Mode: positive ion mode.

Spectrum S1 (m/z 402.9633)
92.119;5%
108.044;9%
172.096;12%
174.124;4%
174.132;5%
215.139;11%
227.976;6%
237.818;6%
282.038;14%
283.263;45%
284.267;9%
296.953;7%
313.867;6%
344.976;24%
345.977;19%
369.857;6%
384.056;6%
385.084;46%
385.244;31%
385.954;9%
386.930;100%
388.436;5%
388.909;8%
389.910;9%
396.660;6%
Reads as inorganic or metal-containing ion. A better scan would help confirm this. (p = 0.72). Elutes at 3.0 min.

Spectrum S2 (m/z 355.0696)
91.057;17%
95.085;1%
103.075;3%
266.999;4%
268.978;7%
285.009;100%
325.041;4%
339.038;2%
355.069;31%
Reads as siloxane background ion. (p = 0.95). Elutes at 3.3 min.

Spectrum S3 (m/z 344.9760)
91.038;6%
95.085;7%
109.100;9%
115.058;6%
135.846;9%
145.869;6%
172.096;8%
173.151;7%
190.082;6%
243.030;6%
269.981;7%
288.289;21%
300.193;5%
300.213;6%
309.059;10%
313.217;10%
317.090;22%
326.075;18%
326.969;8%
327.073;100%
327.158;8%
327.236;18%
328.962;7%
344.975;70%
Small ions: 109.100 C8H13+, 95.085 C7H11+. No formula scored well. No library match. Elutes at 3.5 min.

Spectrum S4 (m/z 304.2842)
104.071;1%
118.086;3% = C5H12NO2+ (C12H26O lost)
122.081;19% = C4H12NO3+ (C13H26 lost)
215.128;1%
256.263;36% = C16H34NO+ (CH4O2 lost)
286.274;3% = C17H36NO2+ (H2O lost)
304.284;100% = C17H38NO3+ precursor
Tentatively N,N-bis(2-hydroxyethyl)tridecan-1-amine oxide, CCCCCCCCCCCCC[N+]([O-])(CCO)CCO or a related isomer (C17H37NO3, [M+H]+). Likely class: Organonitrogen compounds. (p = 0.52). Elutes at 3.6 min.
Ranked candidates for C17H37NO3 [M+H]+: N,N-bis(2-hydroxyethyl)tridecan-1-amine oxide, CCCCCCCCCCCCC[N+]([O-])(CCO)CCO 40%; other 60%

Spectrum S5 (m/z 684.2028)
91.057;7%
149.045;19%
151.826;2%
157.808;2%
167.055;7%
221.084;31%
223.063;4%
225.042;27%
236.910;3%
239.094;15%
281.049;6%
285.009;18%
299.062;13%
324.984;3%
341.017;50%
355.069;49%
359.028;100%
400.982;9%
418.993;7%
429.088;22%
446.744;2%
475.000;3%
Reads as siloxane background ion. (p = 0.95). Elutes at 3.6 min.

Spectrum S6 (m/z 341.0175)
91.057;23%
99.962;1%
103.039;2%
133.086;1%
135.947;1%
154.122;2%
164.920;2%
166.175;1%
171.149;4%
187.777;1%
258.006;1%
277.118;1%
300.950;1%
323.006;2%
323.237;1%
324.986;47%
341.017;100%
Reads as inorganic or metal-containing ion. (p = 0.80). Elutes at 3.8 min.

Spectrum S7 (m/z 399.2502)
98.984;14% = H4O4P+
100.938;3%
101.060;5% = C5H9O2+
101.096;20% = C6H13O+
108.946;3%
111.044;10% = C6H7O2+
119.085;46% = C9H11+
125.000;5% = C2H6O4P+
129.054;8% = C6H9O3+
143.010;18% = C2H8O5P+
157.059;3%
184.074;5%
199.073;100% = C6H16O5P+
201.049;23%
213.054;8%
213.125;4% = C8H22O4P+ (C10H18O3 lost)
243.098;5% = C8H20O6P+ (C10H20O lost)
244.300;4%
299.161;17% = C12H28O6P+ (C6H12O lost)
369.124;4%
372.291;3%
387.316;4%
Likely Tri(butoxyethyl)phosphate, CCCCOCCOP(=O)(OCCOCCCC)OCCOCCCC or a close isomer (C18H39O7P, [M+H]+). Likely class: Organic phosphoric acids and derivatives. (p = 0.85). Elutes at 3.8 min.
Ranked candidates for C18H39O7P [M+H]+: Tri(butoxyethyl)phosphate, CCCCOCCOP(=O)(OCCOCCCC)OCCOCCCC 43%; other 57%

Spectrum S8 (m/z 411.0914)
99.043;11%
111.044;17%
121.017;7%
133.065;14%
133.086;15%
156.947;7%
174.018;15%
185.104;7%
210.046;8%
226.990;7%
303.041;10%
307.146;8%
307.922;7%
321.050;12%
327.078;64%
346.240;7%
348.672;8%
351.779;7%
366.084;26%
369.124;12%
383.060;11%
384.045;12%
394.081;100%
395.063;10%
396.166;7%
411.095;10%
Mass differences fit C2H4 to 383.060. Small ions: 133.086 C6H13O3+, 111.044 C6H7O2+. No formula scored well. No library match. Elutes at 3.9 min.

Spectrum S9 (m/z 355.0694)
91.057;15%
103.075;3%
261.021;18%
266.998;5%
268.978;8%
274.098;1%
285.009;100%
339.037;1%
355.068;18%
Reads as siloxane background ion. (p = 0.95). Elutes at 4.2 min.

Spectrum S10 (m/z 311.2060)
98.938;3%
101.060;4% = C5H9O2+
103.075;19% = C5H11O2+
107.968;3%
117.091;8% = C6H13O2+ (C8H18O5 lost)
117.889;3%
133.086;100% = C6H13O3+ (C8H18O4 lost)
135.116;3%
142.075;3%
147.101;18% = C7H15O3+ (C7H16O4 lost)
151.096;5% = C6H15O4+ (C8H16O3 lost)
161.115;3%
165.090;9% = C10H13O2+ (C4H18O5 lost)
174.846;3%
177.111;6%
181.840;3%
191.127;5% = C9H19O4+ (C5H12O3 lost)
193.087;3%
209.117;8% = C12H17O3+ (C2H14O4 lost)
209.135;4%
237.113;15%
311.210;41%
Likely formula C14H30O7 ([M+H]+, ion C14H31O7+). Likely class: Organooxygen compounds. (p = 0.86). Elutes at 4.5 min.
Ranked candidates for C14H30O7 [M+H]+: COCCOCCOCCOCCOCCOCCOC 24%; OCCCOCCOCCOCCOCCOCCCO 6%; CC(O)COC(C)COCCOCCOCCOCCO (in silico) 3%; CC(O)COCCOCCOCCOCCOCC(C)O (in silico) 3%; other 64%

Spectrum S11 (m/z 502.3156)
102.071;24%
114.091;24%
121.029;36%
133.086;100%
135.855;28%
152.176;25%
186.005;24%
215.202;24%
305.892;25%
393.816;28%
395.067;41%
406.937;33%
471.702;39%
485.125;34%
Tentative composition C29H44NO6+. A better scan would help confirm this. Elutes at 4.5 min.

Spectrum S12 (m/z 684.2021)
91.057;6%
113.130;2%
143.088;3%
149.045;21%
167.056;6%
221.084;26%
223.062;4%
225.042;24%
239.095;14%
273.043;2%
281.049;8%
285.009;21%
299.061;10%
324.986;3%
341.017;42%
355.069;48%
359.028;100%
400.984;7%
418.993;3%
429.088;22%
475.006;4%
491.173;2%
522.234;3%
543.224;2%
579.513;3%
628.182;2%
Reads as siloxane background ion. (p = 0.95). Elutes at 4.7 min.

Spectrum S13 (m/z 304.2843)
106.086;1% = C4H12NO2+ (C13H26O lost)
118.086;1% = C5H12NO2+ (C12H26O lost)
122.081;9% = C4H12NO3+ (C13H26 lost)
145.975;1%
163.985;1%
164.920;1%
207.975;1%
215.127;7%
256.263;10% = C16H34NO+ (CH4O2 lost)
286.273;1% = C17H36NO2+ (H2O lost)
304.284;100% = C17H38NO3+ precursor
Tentatively N,N-bis(2-hydroxyethyl)tridecan-1-amine oxide, CCCCCCCCCCCCC[N+]([O-])(CCO)CCO or a related isomer (C17H37NO3, [M+H]+). Likely class: Organonitrogen compounds. (p = 0.51). Elutes at 4.7 min.
Ranked candidates for C17H37NO3 [M+H]+: N,N-bis(2-hydroxyethyl)tridecan-1-amine oxide, CCCCCCCCCCCCC[N+]([O-])(CCO)CCO 37%; other 63%

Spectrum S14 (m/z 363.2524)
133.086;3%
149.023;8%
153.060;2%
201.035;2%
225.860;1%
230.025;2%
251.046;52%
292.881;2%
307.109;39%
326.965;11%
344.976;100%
Tentative composition C22H35O4+. Some main peaks are unassigned, so the spectrum may be mixed. Elutes at 4.9 min.

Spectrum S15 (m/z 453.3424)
114.091;9% = C6H12NO+
155.835;2%
164.919;3%
177.103;2%
180.894;15%
182.007;2%
194.235;2%
197.940;2%
209.165;8% = C12H21N2O+
210.148;5% = C12H20NO2+
210.184;4% = C13H24NO+
226.190;5% = C12H24N3O+
228.158;4% = C12H22NO3+
240.777;2%
245.155;2%
322.248;16% = C18H32N3O2+ (C6H13NO2 lost)
336.225;4%
340.258;5% = C18H34N3O3+ (C6H11NO lost)
360.194;2%
369.124;2%
435.332;91% = C24H43N4O3+ (H2O lost)
453.344;100% = C24H45N4O4+ precursor
Likely formula C24H44N4O4 ([M+H]+, ion C24H45N4O4+). (p = 0.74). Elutes at 5.0 min.
Ranked candidates for C24H44N4O4 [M+H]+: O=C1CCCCCNC(=O)CCCCCNC(=O)CCCCCNC(=O)CCCCCN1 34%; CC1CCCC(=O)NCCCCCC(=O)NCCCCCC(=O)NCCCCCC(=O)N1 (in silico) 5%; other 61%

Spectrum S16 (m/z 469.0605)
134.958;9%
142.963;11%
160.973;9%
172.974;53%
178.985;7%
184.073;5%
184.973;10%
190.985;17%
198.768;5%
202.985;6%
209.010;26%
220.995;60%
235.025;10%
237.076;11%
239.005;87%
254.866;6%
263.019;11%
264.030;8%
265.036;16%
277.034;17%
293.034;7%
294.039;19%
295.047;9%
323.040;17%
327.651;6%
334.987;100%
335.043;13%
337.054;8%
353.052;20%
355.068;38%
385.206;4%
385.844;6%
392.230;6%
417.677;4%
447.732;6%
Reads as metal adduct ion. (p = 0.51). Elutes at 5.1 min.

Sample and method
Sample origin: Homo sapiens
Instrument: LTQ Orbitrap Velos
Preparation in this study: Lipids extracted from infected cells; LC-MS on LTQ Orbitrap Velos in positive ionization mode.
This injection: treatment: mock infection; method: lipidomics, positive ionization, LTQ Orbitrap Velos; dose: MOI 5; strain: 2B4; time: 0 h post-infection; material: cells
Dataset: Lipidomics charactarization of SARS infected 2B4 cells positive ionization
Keywords: proteomics
